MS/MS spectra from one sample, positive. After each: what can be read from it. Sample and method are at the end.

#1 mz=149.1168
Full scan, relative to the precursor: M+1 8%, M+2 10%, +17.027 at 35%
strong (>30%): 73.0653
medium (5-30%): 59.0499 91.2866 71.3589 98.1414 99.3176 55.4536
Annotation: C7H17O3+; most likely C7H16O3 as [M+H]+. No structure assigned. Class: Organooxygen compounds. RT = 0.7 min Collision energy 35.
Annotated peaks: 73.0653 = C4H9O+ loss of C3H8O2 | 59.0499 = C3H7O+ loss of C4H10O2
Chance of each structure for C7H16O3 [M+H]+: 0.21 1-(1-methoxypropan-2-yloxy)propan-2-ol, COCC(C)OCC(C)O | 0.03 2-(2-methoxypropoxy)propan-1-ol, COC(C)COC(C)CO | 0.76 other

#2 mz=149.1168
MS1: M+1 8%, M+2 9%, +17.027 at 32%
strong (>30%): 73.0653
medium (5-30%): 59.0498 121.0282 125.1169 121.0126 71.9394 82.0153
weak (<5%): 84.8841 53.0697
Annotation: The ion is C7H17O3+. This scan alone may not settle the call. RT = 1.2 min Collision energy 35.
Annotated peaks: 73.0653 = C4H9O+ loss of C3H8O2 | 59.0498 = C3H7O+ loss of C4H10O2

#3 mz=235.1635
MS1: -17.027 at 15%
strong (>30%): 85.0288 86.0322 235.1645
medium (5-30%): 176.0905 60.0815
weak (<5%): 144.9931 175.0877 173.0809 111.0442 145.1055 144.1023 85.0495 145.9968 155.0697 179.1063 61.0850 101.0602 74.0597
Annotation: Losses from the precursor: C3H9N to 176.0905. RT = 3.2 min Collision energy 35.

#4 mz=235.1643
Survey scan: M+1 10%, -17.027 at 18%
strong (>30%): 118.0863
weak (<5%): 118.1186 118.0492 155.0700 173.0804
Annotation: The ion at 118.0863 would be the monomer if this is a proton-bound dimer. Tentative formulas, best first: C10H23N2O4+ (76% of fragment height). By mass alone: 118.0863 C5H12NO2+. RT = 5.2 min Collision energy 35.

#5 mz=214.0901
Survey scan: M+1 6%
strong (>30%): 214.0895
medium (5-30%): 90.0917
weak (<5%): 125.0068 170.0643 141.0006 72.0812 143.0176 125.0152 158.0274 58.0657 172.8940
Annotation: Ion formula probably C7H18NO4S+. The selected precursor is its M+2 isotope peak. RT = 6.0 min Collision energy 35.

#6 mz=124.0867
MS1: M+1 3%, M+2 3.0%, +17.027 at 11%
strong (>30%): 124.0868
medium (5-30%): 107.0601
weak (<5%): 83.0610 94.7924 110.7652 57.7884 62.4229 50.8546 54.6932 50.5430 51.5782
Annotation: The ion is C6H10N3+. RT = 23.9 min Collision energy 35.

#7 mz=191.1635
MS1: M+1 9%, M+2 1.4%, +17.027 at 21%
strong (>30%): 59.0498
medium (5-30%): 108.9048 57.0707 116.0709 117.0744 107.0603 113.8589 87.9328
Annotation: C10H23O3+; most likely C10H22O3 as [M+H]+. No structure assigned. Class: Organooxygen compounds. This scan alone may not settle the call. RT = 26.7 min Collision energy 35.
Annotated peaks: 59.0498 = C3H7O+ | 57.0707 = C4H9+

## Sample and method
Organism: Mus musculus
MS platform: Thermo Q Exactive Orbitrap
Preparation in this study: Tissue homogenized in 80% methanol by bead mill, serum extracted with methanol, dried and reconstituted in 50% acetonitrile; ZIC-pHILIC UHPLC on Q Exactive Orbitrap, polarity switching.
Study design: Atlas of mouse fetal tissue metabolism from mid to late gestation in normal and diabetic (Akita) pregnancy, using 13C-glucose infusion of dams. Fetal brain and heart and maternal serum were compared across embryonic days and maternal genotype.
Sample: treatment: 13C-glucose infusion of dam for 3 hours; genotype: wild type dam; material: fetal brain; time: embryonic day 12; health: normal pregnancy (euglycemic)
Project: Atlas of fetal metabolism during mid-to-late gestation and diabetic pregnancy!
